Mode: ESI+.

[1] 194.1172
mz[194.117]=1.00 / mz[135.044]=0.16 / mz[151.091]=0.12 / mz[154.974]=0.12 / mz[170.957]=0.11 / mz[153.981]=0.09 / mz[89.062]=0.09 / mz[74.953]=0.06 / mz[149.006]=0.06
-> Mass differences fit C3H9N to 135.044. Best ion formula, uncertain: C11H16NO2+. It comes off at 9.0 min.

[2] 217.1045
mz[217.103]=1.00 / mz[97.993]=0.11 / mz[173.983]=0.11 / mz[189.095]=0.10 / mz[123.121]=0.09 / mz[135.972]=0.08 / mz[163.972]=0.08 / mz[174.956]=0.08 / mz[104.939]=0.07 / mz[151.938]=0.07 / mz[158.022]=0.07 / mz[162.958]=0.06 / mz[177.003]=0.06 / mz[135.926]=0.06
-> Reads as inorganic or metal-containing ion. A better scan would help confirm this. Confidence 0.77. It comes off at 9.0 min.

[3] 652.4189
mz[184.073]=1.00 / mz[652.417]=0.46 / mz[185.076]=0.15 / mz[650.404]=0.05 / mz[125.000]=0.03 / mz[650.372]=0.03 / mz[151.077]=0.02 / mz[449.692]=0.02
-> A weak lead: PC 24:1;O2, C32H62NO10P, [M+H]+. Confidence 0.55. It comes off at 9.1 min.

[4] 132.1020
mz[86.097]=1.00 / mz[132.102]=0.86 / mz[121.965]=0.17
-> Mass differences fit CH2O2 to 86.097. Best ion formula, uncertain: C6H14NO2+. A better scan would help confirm this. Confidence 0.69. It comes off at 9.1 min.
Structure candidates for C6H13NO2 [M+H]+, most likely first: Isoleucine, CCC(C)C(N)C(=O)O 10%; Leucine, CC(C)CC(N)C(=O)O 3%; not listed 87%

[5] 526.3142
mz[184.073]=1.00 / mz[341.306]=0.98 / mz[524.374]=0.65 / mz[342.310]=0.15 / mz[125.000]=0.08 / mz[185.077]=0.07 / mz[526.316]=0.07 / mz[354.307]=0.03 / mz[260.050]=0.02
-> Probably LPS 18:0, C24H48NO9P, as [M+H]+. Confidence 0.76. It comes off at 9.1 min.

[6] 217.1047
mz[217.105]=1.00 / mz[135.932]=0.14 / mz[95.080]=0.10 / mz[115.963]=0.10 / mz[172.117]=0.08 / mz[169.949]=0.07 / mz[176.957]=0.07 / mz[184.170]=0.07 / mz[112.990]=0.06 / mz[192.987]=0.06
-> Reads as inorganic or metal-containing ion. A better scan would help confirm this. Confidence 0.78. It comes off at 9.1 min.

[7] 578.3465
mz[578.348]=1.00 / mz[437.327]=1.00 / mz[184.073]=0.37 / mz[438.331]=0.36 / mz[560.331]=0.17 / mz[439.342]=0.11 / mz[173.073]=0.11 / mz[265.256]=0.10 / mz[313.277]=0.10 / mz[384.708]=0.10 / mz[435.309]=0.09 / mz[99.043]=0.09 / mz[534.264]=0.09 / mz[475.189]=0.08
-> Mass differences fit C2H8NO4P to 437.327. Best ion formula, uncertain: C28H53NO9P+. Likely class: Glycerophospholipids. Confidence 0.83. It comes off at 9.1 min.

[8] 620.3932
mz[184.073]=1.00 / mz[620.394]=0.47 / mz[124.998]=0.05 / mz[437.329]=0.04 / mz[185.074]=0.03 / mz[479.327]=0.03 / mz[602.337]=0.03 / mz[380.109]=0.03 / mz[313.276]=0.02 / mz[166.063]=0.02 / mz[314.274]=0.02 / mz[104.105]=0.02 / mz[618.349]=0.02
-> C31H59NO9P+; most likely C31H58NO9P as [M+H]+. No structure assigned. Likely class: Glycerophospholipids. Confidence 0.82. It comes off at 9.1 min.

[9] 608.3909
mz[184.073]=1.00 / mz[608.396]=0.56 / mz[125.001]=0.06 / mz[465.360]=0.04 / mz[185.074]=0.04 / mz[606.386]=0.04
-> Best ion formula, uncertain: C30H59NO9P+. Likely class: Glycerophospholipids. Confidence 0.72. It comes off at 9.1 min.

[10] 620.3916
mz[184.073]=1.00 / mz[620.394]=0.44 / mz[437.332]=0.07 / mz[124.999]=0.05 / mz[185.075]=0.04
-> C31H59NO9P+; most likely C31H58NO9P as [M+H]+. No structure assigned. Likely class: Glycerophospholipids. Confidence 0.82. It comes off at 9.1 min.

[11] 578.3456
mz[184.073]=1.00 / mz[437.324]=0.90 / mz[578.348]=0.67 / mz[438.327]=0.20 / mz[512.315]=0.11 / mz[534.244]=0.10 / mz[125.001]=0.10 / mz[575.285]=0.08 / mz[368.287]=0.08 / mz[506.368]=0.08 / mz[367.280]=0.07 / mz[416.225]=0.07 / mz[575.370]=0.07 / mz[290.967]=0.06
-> Mass differences fit C2H8NO4P to 437.324. Best ion formula, uncertain: C28H53NO9P+. Likely class: Glycerophospholipids. Confidence 0.83. It comes off at 9.2 min.

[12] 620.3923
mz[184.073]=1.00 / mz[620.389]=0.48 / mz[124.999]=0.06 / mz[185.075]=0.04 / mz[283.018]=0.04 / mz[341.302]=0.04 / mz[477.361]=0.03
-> C31H59NO9P+; most likely C31H58NO9P as [M+H]+. No structure assigned. Likely class: Glycerophospholipids. Confidence 0.84. It comes off at 9.2 min.

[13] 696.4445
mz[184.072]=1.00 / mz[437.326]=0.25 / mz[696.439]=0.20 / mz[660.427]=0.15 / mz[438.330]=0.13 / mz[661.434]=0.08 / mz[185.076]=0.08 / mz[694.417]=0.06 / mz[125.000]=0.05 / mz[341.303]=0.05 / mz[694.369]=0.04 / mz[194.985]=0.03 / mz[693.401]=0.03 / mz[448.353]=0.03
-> Mass differences fit 2 H2O to 660.427. Candidate ion formulas, none certain: C34H67NO11P+ (score 0.24, explains 68%). It comes off at 9.2 min.

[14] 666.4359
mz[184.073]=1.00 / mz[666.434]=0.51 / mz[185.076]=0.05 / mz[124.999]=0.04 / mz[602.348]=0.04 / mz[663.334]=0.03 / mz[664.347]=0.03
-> Probably PC 25:1;O2, C33H64NO10P, as [M+H]+. Confidence 0.82. It comes off at 9.3 min.

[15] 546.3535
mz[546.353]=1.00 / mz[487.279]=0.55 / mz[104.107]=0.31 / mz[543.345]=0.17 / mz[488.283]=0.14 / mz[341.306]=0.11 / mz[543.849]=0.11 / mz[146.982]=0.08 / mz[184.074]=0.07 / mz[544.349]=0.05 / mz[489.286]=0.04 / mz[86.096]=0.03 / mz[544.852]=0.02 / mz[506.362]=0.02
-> Mass differences fit C3H9N to 487.279. Probably LPC 18:0, C26H54NO7P, as [M+Na]+. Confidence 0.86. It comes off at 9.3 min.

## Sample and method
Species: Mus musculus
Mass spectrometer: maXis
Study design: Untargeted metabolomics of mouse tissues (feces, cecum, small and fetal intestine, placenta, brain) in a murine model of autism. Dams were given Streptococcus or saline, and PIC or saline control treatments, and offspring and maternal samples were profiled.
Title: CalTech murine model autism study
Accession: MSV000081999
